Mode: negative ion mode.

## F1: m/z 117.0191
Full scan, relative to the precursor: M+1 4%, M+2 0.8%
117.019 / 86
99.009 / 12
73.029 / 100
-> Likely Succinic acid, O=C(O)CCC(=O)O (C4H6O4, [M-H]-). Estimated probability 0.72. Observed at 67 s. Energy setting: 30.
Candidates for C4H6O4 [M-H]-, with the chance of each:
Succinic acid, O=C(O)CCC(=O)O, p=0.72
not listed, p=0.28
Peaks:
m/z 73.029 C3H5O2-
m/z 99.009 C4H3O3-
m/z 117.019 C4H5O4- (precursor)

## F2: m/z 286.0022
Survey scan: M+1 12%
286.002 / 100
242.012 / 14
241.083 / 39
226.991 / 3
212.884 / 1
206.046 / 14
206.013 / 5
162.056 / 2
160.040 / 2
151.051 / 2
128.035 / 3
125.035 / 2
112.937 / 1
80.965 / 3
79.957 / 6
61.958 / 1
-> Likely formula C10H9NO7S ([M-H]-, ion C10H8NO7S-). Observed at 98 s. Energy setting: 30.

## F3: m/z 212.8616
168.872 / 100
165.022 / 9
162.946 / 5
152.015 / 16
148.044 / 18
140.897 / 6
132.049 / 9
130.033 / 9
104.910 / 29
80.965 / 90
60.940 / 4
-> Reads as inorganic or metal-containing ion. Estimated probability 0.80. Observed at 78 s. Energy setting: 30.

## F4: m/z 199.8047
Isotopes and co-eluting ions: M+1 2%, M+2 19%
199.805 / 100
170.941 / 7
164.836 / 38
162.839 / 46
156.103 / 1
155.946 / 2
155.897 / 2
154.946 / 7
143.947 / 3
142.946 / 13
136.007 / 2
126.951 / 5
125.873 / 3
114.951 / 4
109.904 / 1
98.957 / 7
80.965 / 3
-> Reads as inorganic or metal-containing ion. Estimated probability 0.80. Observed at 87 s. Energy setting: 30.

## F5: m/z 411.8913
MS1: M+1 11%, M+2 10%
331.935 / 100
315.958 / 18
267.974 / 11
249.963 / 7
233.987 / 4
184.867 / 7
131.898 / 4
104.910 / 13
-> Reads as inorganic or metal-containing ion. Estimated probability 0.80. Observed at 110 s. Energy setting: 30.

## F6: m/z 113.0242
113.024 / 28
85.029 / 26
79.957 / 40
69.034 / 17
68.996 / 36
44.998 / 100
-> Likely formula C5H6O3 ([M-H]-, ion C5H5O3-). Estimated probability 0.82. The spectrum may be mixed. Observed at 74 s. Energy setting: 30.
Candidates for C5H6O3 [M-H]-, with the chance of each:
2-oxopent-4-enoate, C=CCC(=O)C(=O)O, p=0.06
3-methyl-2-oxobut-3-enoic acid, C=C(C)C(=O)C(=O)O, p=0.06
not listed, p=0.88
Peaks:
m/z 44.998 CHO2-
m/z 69.034 C4H5O-
m/z 85.029 C4H5O2-
m/z 113.024 C5H5O3- (precursor)

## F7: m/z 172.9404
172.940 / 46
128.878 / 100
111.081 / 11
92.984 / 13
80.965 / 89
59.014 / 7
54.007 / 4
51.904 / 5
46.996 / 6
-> Reads as inorganic or metal-containing ion. Estimated probability 0.65. The spectrum may be mixed. Observed at 132 s. Energy setting: 30.

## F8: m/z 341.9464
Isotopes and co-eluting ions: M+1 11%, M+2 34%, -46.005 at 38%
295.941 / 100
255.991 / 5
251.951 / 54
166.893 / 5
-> Reads as inorganic or metal-containing ion. Estimated probability 0.65. Observed at 161 s. Energy setting: 30.

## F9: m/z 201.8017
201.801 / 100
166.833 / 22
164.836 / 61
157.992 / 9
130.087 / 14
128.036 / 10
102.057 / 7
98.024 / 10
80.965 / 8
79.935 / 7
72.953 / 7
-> Not annotated. The spectrum may be mixed. Observed at 83 s. Energy setting: 30.

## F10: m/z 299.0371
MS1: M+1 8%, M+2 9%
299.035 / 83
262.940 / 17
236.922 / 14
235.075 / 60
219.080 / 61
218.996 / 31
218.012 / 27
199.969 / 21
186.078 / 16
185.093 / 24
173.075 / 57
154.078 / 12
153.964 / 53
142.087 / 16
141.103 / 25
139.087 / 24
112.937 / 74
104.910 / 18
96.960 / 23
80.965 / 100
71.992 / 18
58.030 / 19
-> Tentative formulas, best first: C8H15N2O6S2-, score 0.82. If right, neutral C8H16N2O6S2, [M-H]-. Assuming C8H15N2O6S2-: fragment formulas: 235.075 C8H15N2O4S-, 219.080 C8H15N2O3S-, 218.996 C7H7O6S-, 218.012 C7H8NO5S-, 199.969 C3H6NO5S2-, 185.093 C8H13N2O3-, 173.075 C7H13N2OS-, 153.964 C2H4NO3S2-, 142.087 C7H12NO2-, 141.103 C7H13N2O-, 139.087 C7H11N2O-, 112.937 HO3S2-, 96.960 HO4S-, 80.965 HO3S-, 71.992 C2H2NS-, 58.030 C2H4NO-. Precursor loses SO3 to 219.080. Observed at 73 s. Energy setting: 30.

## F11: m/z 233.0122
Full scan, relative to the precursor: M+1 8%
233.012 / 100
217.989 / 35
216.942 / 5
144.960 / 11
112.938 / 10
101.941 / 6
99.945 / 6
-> Reads as inorganic or metal-containing ion. Estimated probability 0.65. Observed at 85 s. Energy setting: 30.

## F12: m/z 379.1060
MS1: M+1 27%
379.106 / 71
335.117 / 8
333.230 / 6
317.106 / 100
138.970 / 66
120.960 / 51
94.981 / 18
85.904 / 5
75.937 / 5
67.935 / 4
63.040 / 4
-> Tentative formulas, best first: C15H23O9S-, score 0.87. If right, neutral C15H24O9S, [M-H]-. Assuming C15H23O9S-: peaks explained: 335.117 C14H23O7S-, 317.106 C14H21O6S-, 138.970 C2H3O5S-, 120.960 C2HO4S-, 94.981 CH3O3S-. Observed at 107 s. Energy setting: 30.

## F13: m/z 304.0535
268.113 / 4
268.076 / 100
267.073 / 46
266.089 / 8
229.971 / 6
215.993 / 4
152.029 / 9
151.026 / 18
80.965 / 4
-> Tentative composition C10H12ClN4O5-. The selected precursor is its M+1 isotope peak. Observed at 69 s. Energy setting: 30.

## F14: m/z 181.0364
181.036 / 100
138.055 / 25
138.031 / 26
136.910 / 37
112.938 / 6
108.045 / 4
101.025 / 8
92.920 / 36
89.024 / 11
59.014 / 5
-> Likely formula C6H6N4O3 ([M-H]-, ion C6H5N4O3-). The spectrum may be mixed. Observed at 73 s. Energy setting: 30.

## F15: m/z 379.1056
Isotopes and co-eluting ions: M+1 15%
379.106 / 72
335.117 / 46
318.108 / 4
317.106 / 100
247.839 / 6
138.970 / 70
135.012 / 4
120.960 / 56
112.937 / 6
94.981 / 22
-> Tentative formulas, best first: C15H23O9S-, score 0.46. Precursor loses CO2 to 335.117. Observed at 65 s. Energy setting: 30.

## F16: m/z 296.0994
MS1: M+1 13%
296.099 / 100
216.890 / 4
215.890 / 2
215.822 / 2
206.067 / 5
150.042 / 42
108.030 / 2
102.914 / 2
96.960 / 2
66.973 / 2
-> [M-H]- of C11H15N5O5; a weak lead is CC1(O)C(O)C(CO)OC1n1cnc2c(=O)[nH]c(N)nc21 or something close to it. Estimated probability 0.60. Observed at 81 s. Energy setting: 30.
Candidates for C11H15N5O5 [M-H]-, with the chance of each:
2-O-Methylguanosine, COC1C(O)C(CO)OC1n1cnc2c(=O)[nH]c(N)nc21, p=0.22
CC1(O)C(O)C(CO)OC1n1cnc2c(=O)[nH]c(N)nc21, p=0.13
CC1(O)C(Nc2nc3nc[nH]c3c(=O)[nH]2)OC(CO)C1O, p=0.04
not listed, p=0.61
Peaks:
m/z 108.030 C2H6NO4-
m/z 150.042 C5H4N5O-
m/z 206.067 C8H8N5O2-
m/z 296.099 C11H14N5O5- (precursor)

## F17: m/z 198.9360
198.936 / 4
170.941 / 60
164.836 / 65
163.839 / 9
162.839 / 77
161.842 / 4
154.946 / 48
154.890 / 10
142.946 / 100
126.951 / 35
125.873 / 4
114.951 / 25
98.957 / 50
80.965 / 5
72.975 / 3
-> Reads as inorganic or metal-containing ion. Estimated probability 0.80. Observed at 89 s. Energy setting: 30.

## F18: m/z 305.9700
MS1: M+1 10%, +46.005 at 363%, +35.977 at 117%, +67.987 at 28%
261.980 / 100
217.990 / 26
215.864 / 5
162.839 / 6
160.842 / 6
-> Reads as inorganic or metal-containing ion. Estimated probability 0.65. Observed at 162 s. Energy setting: 30.

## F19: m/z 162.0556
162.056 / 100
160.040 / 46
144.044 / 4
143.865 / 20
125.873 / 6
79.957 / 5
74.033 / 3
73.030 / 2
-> Likely formula C9H9NO2 ([M-H]-, ion C9H8NO2-). The spectrum may be mixed. Observed at 162 s. Energy setting: 30.

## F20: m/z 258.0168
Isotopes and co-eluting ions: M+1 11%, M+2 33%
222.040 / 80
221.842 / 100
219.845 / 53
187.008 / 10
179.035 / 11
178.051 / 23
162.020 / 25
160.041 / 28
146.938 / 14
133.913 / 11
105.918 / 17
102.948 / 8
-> The ion is C10H9ClNO5-. This ion alone may not settle the call. Some main peaks are unassigned, so the spectrum may be mixed. Observed at 98 s. Energy setting: 30.

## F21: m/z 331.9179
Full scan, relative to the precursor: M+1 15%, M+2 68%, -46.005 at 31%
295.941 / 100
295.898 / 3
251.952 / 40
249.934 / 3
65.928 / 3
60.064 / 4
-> Precursor loses HCl to 295.941, HPO3 to 251.952. Observed at 161 s. Energy setting: 30.

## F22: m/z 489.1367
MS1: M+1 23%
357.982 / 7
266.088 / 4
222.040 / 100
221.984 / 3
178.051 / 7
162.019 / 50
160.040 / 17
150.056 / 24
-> No annotation. Observed at 64 s. Energy setting: 30.

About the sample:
Sample origin: Mus musculus
Acquired on: Thermo Orbitrap Exploris 120
Preparation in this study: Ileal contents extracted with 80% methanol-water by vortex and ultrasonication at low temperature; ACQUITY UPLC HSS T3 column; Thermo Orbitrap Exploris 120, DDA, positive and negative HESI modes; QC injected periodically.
This injection: strain: C57BL/6J; dose: 12 mg/kg; time: 8 weeks; treatment: sodium fluoride (gavage); material: ileal contents; extract: 80% methanol-water
Project: High fluoride exposure disrupts the intestinal microbiota and induces intestinal barrier damage
